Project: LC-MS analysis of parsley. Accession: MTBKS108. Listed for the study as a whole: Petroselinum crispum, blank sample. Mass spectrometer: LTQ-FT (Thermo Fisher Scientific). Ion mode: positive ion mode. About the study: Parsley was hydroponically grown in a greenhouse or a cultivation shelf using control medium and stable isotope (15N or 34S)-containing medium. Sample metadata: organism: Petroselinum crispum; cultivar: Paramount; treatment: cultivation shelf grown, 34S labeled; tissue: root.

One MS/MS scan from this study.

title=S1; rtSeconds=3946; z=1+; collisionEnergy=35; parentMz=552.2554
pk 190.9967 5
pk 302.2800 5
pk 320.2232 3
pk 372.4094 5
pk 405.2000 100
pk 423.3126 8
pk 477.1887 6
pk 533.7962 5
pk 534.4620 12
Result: Tentative formulas, best first: C26H38N3O10+ 0.17.
